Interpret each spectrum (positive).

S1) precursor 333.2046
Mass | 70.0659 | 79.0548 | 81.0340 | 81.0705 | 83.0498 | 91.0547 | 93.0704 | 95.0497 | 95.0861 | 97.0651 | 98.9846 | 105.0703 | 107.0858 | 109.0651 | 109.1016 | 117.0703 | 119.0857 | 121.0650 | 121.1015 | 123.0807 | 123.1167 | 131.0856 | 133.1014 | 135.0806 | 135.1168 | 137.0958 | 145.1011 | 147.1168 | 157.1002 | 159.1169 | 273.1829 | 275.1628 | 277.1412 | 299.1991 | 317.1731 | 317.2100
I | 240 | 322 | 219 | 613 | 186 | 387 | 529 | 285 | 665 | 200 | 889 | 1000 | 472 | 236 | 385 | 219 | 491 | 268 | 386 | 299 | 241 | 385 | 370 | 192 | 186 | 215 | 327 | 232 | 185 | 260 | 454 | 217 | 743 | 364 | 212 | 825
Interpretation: By mass alone: 159.1169 C12H15+, 147.1168 C11H15+, 145.1011 C11H13+, 135.1168 C10H15+, 135.0806 C9H11O+, 133.1014 C10H13+, 131.0856 C10H11+, 123.1167 C9H15+, 123.0807 C8H11O+, 121.1015 C9H13+, 121.0650 C8H9O+, 119.0857 C9H11+, 117.0703 C9H9+, 109.1016 C8H13+, 109.0651 C7H9O+, 107.0858 C8H11+, 105.0703 C8H9+, 97.0651 C6H9O+, 95.0861 C7H11+, 95.0497 C6H7O+, 93.0704 C7H9+, 91.0547 C7H7+, 83.0498 C5H7O+, 81.0705 C6H9+, 81.0340 C5H5O+, 79.0548 C6H7+. Retention 627 s.

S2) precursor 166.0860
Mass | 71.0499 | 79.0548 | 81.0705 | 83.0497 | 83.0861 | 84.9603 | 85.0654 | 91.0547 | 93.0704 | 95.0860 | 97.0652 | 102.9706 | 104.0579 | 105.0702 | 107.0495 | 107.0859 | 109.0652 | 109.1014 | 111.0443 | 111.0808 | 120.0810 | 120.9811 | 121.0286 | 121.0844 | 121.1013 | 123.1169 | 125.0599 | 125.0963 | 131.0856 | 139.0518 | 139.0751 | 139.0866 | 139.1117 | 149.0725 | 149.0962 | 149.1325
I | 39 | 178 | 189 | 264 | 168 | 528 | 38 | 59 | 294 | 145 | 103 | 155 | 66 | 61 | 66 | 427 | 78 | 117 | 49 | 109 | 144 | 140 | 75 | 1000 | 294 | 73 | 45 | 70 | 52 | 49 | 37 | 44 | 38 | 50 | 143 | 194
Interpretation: Ion C9H12NO2+, likely [M+H]+ of C9H11NO2; structure open. Some main peaks are unassigned, so the spectrum may be mixed. Retention 628 s.

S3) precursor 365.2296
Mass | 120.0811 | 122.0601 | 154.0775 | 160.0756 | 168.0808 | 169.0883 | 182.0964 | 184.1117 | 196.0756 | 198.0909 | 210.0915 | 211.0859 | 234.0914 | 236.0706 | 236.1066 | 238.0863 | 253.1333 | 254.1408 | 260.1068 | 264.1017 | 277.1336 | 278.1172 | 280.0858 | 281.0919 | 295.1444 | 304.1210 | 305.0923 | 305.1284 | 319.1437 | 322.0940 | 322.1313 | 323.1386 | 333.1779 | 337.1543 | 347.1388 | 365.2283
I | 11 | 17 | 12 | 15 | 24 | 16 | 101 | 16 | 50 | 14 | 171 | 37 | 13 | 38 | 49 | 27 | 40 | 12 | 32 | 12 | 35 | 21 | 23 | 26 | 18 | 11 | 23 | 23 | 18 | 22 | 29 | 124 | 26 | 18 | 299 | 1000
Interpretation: By mass alone: 160.0756 C10H10NO+, 122.0601 C7H8NO+. Retention 628 s.

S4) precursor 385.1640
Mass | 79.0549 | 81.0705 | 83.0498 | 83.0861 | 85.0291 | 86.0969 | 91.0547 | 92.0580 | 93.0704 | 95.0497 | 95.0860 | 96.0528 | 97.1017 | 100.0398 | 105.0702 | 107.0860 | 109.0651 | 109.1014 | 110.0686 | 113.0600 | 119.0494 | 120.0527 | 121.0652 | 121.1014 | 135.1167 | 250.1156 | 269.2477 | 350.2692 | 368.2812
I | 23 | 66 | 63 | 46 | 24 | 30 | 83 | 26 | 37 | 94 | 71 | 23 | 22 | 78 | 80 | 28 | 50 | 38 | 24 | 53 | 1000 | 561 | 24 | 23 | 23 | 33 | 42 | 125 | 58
assignment | - | C6H9+ | C5H7O+ | C6H11+ | - | - | C7H7+ | - | - | C6H7O+ | C7H11+ | - | - | - | C8H9+ | - | C7H9O+ | - | - | C6H9O2+ | C8H7O+ | - | - | - | - | - | - | - | -
Interpretation: Ion C22H25O6+, likely [M+H]+ of C22H24O6; structure open. Retention 628 s.

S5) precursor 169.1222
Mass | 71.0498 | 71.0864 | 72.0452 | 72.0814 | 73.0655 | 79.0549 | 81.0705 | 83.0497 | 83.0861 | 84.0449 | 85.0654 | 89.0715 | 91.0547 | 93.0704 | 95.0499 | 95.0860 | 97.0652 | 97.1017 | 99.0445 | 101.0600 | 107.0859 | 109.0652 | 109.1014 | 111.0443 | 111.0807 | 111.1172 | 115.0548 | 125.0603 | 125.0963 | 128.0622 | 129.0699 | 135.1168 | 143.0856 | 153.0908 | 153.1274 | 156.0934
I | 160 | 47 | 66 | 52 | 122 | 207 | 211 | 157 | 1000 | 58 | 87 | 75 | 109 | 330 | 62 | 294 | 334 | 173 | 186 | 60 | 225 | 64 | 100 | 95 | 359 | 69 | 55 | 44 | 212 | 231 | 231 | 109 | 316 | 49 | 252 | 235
assignment | C4H7O+ loss of C6H10O | C5H11+ loss of C5H6O2 | - | - | C4H9O+ loss of C6H8O | C6H7+ loss of C4H10O2 | C6H9+ loss of C4H8O2 | C5H7O+ loss of C5H10O | C6H11+ loss of C4H6O2 | - | C5H9O+ loss of C5H8O | - | C7H7+ loss of C3H10O2 | C7H9+ loss of C3H8O2 | C6H7O+ loss of C4H10O | C7H11+ loss of C3H6O2 | C6H9O+ loss of C4H8O | C7H13+ loss of C3H4O2 | C5H7O2+ loss of C5H10 | C5H9O2+ loss of C5H8 | C8H11+ loss of C2H6O2 | C7H9O+ loss of C3H8O | C8H13+ loss of C2H4O2 | C6H7O2+ loss of C4H10 | C7H11O+ loss of C3H6O | C8H15+ loss of C2H2O2 | - | C7H9O2+ loss of C3H8 | C8H13O+ loss of C2H4O | - | - | - | - | C9H13O2+ loss of CH4 | - | -
Interpretation: Ion C10H17O2+, likely [M+H]+ of C10H16O2; structure open. Retention 630 s.

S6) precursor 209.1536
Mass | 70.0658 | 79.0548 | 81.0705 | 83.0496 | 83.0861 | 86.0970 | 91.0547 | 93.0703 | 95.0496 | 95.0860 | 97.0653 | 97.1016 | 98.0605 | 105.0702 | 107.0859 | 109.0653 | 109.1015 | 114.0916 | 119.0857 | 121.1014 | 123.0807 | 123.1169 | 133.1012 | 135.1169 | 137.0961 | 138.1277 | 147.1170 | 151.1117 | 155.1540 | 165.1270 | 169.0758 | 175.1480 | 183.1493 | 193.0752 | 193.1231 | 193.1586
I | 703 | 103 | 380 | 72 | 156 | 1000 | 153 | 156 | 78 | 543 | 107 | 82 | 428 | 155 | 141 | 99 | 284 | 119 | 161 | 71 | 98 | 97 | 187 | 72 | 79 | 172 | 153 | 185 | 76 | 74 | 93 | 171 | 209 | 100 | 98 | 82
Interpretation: By mass alone: 151.1117 C10H15O+, 147.1170 C11H15+, 138.1277 C9H16N+, 137.0961 C9H13O+, 135.1169 C10H15+, 133.1012 C10H13+, 123.1169 C9H15+, 123.0807 C8H11O+, 121.1014 C9H13+, 119.0857 C9H11+, 109.1015 C8H13+, 109.0653 C7H9O+, 107.0859 C8H11+, 105.0702 C8H9+, 97.1016 C7H13+, 97.0653 C6H9O+, 95.0860 C7H11+, 95.0496 C6H7O+, 93.0703 C7H9+, 91.0547 C7H7+, 86.0970 C5H12N+, 83.0861 C6H11+, 83.0496 C5H7O+, 81.0705 C6H9+, 79.0548 C6H7+. Retention 630 s.

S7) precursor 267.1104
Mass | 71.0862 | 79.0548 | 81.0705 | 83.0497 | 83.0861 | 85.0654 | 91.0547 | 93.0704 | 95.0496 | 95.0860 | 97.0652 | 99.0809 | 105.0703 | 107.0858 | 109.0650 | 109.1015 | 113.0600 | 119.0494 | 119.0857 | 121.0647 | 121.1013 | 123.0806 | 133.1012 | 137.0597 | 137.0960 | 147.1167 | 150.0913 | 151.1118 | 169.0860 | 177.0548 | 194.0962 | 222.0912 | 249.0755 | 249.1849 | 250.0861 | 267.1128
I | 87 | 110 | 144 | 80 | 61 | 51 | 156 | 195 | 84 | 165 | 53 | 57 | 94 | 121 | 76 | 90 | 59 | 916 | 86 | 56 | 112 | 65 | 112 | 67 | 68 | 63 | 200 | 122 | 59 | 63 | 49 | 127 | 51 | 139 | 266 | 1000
assignment | - | C6H7+ | C6H9+ | C5H7O+ | - | C5H9O+ | C7H7+ | C7H9+ | C6H7O+ | - | C6H9O+ | - | C8H9+ | C8H11+ | C7H9O+ | - | C6H9O2+ | C8H7O+ | C9H11+ | C8H9O+ | - | C8H11O+ | - | C8H9O2+ | - | - | - | - | - | - | C14H12N+ loss of C2H3NO2 | C15H12NO+ loss of CH3NO | - | - | C16H12NO2+ loss of NH3 | C16H15N2O2+ (precursor)
Interpretation: Ion C16H15N2O2+, likely [M+H]+ of C16H14N2O2; structure open. Retention 631 s.

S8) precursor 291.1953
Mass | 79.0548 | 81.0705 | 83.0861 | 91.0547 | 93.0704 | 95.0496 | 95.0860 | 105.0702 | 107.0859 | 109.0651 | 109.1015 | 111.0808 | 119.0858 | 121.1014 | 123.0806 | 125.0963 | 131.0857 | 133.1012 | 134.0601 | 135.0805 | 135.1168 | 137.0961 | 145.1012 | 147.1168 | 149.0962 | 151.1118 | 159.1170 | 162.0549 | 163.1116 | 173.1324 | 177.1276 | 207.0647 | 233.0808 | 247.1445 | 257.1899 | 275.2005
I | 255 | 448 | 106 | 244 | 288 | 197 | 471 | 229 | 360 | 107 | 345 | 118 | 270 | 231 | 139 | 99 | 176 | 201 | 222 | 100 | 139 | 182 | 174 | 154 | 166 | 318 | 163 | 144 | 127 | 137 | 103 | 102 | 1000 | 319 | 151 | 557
assignment | C6H7+ | C6H9+ | C6H11+ | C7H7+ | C7H9+ | C6H7O+ | C7H11+ | C8H9+ | C8H11+ | C7H9O+ | C8H13+ | C7H11O+ | C9H11+ | C9H13+ | C8H11O+ | C8H13O+ | C10H11+ | C10H13+ | - | C9H11O+ | C10H15+ | C9H13O+ | C11H13+ | C11H15+ | C10H13O+ | C10H15O+ | C12H15+ | - | C11H15O+ | C13H17+ | C12H17O+ | - | - | - | - | -
Interpretation: Ion C18H27O3+, likely [M+H]+ of C18H26O3; structure open. A better scan would help confirm this. Retention 632 s.

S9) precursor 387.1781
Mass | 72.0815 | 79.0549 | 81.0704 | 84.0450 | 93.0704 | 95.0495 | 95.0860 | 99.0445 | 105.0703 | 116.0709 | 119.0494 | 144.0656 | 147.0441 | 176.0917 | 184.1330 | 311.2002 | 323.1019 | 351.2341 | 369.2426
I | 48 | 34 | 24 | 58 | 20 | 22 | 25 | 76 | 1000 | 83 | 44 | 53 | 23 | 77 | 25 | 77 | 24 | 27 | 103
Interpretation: By mass alone: 144.0656 C6H10NO3+, 116.0709 C5H10NO2+, 105.0703 C8H9+, 99.0445 C5H7O2+, 84.0450 C4H6NO+. Retention 632 s.

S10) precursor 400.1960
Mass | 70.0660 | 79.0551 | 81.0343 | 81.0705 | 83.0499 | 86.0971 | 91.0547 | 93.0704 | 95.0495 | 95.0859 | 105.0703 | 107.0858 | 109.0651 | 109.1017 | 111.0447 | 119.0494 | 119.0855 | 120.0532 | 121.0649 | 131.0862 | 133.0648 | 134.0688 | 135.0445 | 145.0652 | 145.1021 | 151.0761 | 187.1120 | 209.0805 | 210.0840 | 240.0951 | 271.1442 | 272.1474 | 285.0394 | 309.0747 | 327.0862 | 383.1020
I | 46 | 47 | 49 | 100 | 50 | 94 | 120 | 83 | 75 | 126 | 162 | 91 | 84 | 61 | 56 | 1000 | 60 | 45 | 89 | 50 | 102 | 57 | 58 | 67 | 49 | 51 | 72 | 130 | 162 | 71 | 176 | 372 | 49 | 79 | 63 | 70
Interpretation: By mass alone: 151.0761 C9H11O2+, 131.0862 C10H11+, 121.0649 C8H9O+, 119.0855 C9H11+, 111.0447 C6H7O2+, 109.1017 C8H13+, 109.0651 C7H9O+, 107.0858 C8H11+, 105.0703 C8H9+, 95.0859 C7H11+, 95.0495 C6H7O+, 93.0704 C7H9+, 91.0547 C7H7+, 86.0971 C5H12N+, 83.0499 C5H7O+, 81.0705 C6H9+. Retention 633 s.

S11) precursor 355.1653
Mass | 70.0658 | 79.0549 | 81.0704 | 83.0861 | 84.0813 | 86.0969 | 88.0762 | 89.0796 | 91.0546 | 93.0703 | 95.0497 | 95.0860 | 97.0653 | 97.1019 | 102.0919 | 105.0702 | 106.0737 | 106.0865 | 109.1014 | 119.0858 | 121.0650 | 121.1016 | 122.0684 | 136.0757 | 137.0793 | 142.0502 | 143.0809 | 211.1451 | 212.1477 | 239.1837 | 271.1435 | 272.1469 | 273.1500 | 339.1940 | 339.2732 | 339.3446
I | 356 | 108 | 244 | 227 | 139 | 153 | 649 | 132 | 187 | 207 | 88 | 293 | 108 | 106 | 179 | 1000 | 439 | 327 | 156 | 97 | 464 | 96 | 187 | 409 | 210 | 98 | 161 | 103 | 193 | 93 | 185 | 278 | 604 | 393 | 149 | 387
assignment | C4H8N+ | C6H7+ | C6H9+ | C6H11+ | C5H10N+ | C5H12N+ | C4H10NO+ | - | C7H7+ | C7H9+ | C6H7O+ | C7H11+ | C6H9O+ | C7H13+ | C5H12NO+ | C8H9+ | - | C4H12NO2+ | C8H13+ | C9H11+ | C8H9O+ | C9H13+ | - | C8H10NO+ | - | C6H8NO3+ | C6H11N2O2+ | - | - | - | - | - | C17H21O3+ loss of C3H2N2O | - | - | -
Interpretation: Tentative composition C20H23N2O4+. This ion alone may not settle the call. Retention 634 s.

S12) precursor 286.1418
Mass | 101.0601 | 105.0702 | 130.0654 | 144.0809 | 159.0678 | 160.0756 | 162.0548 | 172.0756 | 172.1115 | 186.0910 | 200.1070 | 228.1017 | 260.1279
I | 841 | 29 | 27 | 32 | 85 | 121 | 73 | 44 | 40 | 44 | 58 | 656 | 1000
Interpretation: Tentative composition C15H21NNaO3+. This ion alone may not settle the call. Retention 635 s.

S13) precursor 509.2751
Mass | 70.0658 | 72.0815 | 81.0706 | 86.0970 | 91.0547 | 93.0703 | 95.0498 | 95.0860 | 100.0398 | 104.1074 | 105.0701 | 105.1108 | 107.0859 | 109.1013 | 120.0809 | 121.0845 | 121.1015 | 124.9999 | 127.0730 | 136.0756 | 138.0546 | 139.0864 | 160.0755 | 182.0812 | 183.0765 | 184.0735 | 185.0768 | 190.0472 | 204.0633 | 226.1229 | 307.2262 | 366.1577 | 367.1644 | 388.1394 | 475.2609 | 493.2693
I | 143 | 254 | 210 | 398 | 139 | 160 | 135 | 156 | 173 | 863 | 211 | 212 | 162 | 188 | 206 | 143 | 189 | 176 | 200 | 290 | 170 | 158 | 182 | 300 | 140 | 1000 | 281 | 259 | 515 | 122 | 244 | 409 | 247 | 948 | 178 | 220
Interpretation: By mass alone: 136.0756 C8H10NO+, 121.1015 C9H13+, 120.0809 C8H10N+, 109.1013 C8H13+, 107.0859 C8H11+, 105.0701 C8H9+, 104.1074 C5H14NO+, 100.0398 C4H6NO2+, 95.0860 C7H11+, 95.0498 C6H7O+, 93.0703 C7H9+, 91.0547 C7H7+, 86.0970 C5H12N+, 81.0706 C6H9+, 72.0815 C4H10N+, 70.0658 C4H8N+. Retention 636 s.

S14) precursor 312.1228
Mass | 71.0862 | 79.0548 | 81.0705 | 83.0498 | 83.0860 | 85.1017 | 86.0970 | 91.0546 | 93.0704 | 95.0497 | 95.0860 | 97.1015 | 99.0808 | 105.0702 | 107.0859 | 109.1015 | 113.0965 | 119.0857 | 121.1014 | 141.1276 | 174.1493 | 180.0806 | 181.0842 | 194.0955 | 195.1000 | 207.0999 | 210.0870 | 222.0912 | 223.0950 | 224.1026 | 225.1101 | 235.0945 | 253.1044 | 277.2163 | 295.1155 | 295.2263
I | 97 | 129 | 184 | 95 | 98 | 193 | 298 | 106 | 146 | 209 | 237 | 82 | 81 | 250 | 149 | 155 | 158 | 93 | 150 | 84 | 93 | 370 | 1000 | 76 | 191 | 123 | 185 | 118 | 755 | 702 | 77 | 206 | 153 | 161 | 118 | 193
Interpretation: Tentative composition C18H18NO4+. Retention 638 s.

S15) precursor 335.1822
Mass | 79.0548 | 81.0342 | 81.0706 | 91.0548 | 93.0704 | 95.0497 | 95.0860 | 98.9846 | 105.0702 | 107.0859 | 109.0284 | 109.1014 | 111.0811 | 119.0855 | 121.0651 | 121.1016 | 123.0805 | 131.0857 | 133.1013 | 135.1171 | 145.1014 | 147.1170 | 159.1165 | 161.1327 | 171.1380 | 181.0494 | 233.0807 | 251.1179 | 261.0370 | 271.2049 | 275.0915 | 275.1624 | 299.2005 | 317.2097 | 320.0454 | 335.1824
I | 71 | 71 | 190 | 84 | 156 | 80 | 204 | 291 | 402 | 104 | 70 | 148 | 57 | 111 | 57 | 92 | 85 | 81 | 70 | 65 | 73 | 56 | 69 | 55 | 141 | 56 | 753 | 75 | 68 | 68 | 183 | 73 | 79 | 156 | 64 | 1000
assignment | C6H7+ | C5H5O+ | C6H9+ | C7H7+ | C7H9+ | C6H7O+ | C7H11+ | - | C8H9+ | C8H11+ | C6H5O2+ | C8H13+ | C7H11O+ | C9H11+ | C8H9O+ | C9H13+ | C8H11O+ | C10H11+ | C10H13+ | C10H15+ | C11H13+ | C11H15+ | C12H15+ | C12H17+ | C10H19O2+ | C9H9O4+ | - | - | - | - | - | C15H24NaO3+ loss of C2H4O2 | - | - | - | C17H28NaO5+ (precursor)
Interpretation: Tentative composition C17H28NaO5+. This ion alone may not settle the call. Retention 639 s.

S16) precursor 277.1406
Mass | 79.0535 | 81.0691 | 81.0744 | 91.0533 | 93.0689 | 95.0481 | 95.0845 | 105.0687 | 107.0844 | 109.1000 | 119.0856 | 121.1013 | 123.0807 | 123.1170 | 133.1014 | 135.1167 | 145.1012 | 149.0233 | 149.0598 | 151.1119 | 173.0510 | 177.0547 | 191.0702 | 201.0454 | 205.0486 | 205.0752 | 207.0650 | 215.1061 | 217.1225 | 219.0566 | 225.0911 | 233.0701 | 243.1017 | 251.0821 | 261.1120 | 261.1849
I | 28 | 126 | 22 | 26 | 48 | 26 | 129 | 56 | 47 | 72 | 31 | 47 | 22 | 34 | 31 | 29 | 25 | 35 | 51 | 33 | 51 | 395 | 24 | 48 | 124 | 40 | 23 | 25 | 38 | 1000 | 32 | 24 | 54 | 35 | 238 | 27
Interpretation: Tentative composition C14H22NaO4+. This ion alone may not settle the call. Some main peaks are unassigned, so the spectrum may be mixed. Retention 639 s.

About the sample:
Study organism: Streptomyces
Instrument: Q Exactive
Run details: extract: methanol
Project: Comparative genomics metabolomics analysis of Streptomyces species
